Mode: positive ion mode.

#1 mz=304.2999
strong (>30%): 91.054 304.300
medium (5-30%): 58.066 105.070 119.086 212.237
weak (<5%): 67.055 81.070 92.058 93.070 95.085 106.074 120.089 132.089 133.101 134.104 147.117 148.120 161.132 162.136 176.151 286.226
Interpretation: Likely Benzododecinium, CCCCCCCCCCCC[N+](C)(C)Cc1ccccc1 or a close isomer (C21H38N, [M]+). Likely class: Benzene and substituted derivatives. Estimated probability 0.88. RT = 6.4 min.
Possible structures for C21H38N [M]+ (probability): Benzododecinium, CCCCCCCCCCCC[N+](C)(C)Cc1ccccc1, p=0.88 | other, p=0.12

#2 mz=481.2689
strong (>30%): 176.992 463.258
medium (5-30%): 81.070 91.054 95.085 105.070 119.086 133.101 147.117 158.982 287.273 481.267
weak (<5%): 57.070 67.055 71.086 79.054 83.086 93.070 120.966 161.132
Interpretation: Precursor loses H2O to 463.258. Tentative composition C24H43NaO6P+. This ion alone may not settle the call. Estimated probability 0.63. RT = 6.5 min

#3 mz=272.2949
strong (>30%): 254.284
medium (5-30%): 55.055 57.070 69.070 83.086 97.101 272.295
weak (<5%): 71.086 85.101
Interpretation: Precursor loses H2O to 254.284. Tentatively the lipid SPB 17:0;O (C17H37NO, [M+H]+). Estimated probability 0.80. RT = 6.6 min

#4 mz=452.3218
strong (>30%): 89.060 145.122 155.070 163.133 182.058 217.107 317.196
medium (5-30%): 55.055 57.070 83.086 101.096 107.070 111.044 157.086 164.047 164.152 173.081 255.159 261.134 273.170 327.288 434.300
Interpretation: Tentatively Bis[2-(2-butoxyethoxy)ethyl] hexandioate, CCCCOCCOCCOC(=O)CCCCC(=O)OCCOCCOCCCC (C22H42O8, [M+NH4]+). Estimated probability 0.70. RT = 6.4 min.
Possible structures for C22H42O8 [M+NH4]+ (probability): Bis[2-(2-butoxyethoxy)ethyl] hexandioate, CCCCOCCOCCOC(=O)CCCCC(=O)OCCOCCOCCCC, p=0.70 | bis[2-(2-butoxyethoxy)ethyl] 2-propylpropanedioate, CCCCOCCOCCOC(=O)C(CCC)C(=O)OCCOCCOCCCC, p=0.03 | other, p=0.27

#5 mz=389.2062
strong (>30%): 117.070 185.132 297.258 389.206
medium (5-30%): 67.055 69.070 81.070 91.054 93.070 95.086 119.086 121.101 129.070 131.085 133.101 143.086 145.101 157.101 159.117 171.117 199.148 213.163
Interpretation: Small ions: 171.117 C13H15+, 157.101 C12H13+, 145.101 C11H13+, 143.086 C11H11+, 131.085 C10H11+, 129.070 C10H9+, 117.070 C9H9+, 81.070 C6H9+. No confident formula. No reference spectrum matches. RT = 6.5 min

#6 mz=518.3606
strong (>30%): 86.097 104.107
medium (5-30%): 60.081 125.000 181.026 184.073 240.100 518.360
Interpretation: Tentatively the lipid LPC O-19:3 (C27H52NO6P, [M+H]+). Estimated probability 0.60. RT = 6.5 min

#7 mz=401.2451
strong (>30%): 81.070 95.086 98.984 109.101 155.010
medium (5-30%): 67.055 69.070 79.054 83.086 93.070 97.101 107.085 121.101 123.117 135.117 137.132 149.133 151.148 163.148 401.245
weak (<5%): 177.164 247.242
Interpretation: Likely formula C21H37O5P ([M+H]+, ion C21H38O5P+). Estimated probability 0.74. RT = 6.4 min.
Possible structures for C21H37O5P [M+H]+ (probability): CCC=CCC=CCC=CCCCCCCCCOCC1COP(=O)(O)O1 (in silico), p=0.16 | other, p=0.84

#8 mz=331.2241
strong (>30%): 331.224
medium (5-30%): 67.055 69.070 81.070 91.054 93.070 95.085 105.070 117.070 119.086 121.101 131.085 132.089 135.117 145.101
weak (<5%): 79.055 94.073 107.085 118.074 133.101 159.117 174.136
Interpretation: Tentatively the lipid FA 18:3;O methyl ester (C19H32O3, [M+Na]+). This ion alone may not settle the call. Estimated probability 0.56. RT = 6.5 min

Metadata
Source given for the study: environmental samples
Acquired on: Q Exactive
Study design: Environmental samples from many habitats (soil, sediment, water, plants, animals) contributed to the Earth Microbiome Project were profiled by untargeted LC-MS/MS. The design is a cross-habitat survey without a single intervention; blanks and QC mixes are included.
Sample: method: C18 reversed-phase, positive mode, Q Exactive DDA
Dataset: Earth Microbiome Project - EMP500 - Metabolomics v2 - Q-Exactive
